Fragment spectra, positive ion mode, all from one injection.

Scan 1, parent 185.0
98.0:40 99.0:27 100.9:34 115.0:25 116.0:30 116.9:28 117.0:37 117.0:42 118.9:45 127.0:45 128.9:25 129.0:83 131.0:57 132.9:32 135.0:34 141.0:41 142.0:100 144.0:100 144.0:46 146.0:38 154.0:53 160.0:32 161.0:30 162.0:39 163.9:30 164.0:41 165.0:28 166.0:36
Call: Reads as inorganic or metal-containing ion. (p = 0.65). Eluted at 613 s.

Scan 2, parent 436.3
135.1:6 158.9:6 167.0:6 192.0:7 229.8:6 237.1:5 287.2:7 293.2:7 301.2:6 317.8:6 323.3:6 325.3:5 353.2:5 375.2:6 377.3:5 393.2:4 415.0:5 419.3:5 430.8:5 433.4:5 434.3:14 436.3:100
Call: Best ion formula, uncertain: C23H43NNaO5+. Another ion of the same compound would help confirm this. Eluted at 448 s.

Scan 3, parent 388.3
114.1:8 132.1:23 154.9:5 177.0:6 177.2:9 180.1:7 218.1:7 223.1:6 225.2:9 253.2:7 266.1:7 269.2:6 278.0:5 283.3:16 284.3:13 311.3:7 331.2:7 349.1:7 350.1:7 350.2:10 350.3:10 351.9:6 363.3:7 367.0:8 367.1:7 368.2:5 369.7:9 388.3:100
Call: Best ion formula, uncertain: C22H46NO4+. Eluted at 380 s.

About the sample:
Source: Homo sapiens
Mass spectrometer: maXis
This injection: extract: ethanol-water (1:1); material: skin swab; clinical group: healthy; method: electrospray ionization (positive), C18 reverse phase, maXis Impact
Study: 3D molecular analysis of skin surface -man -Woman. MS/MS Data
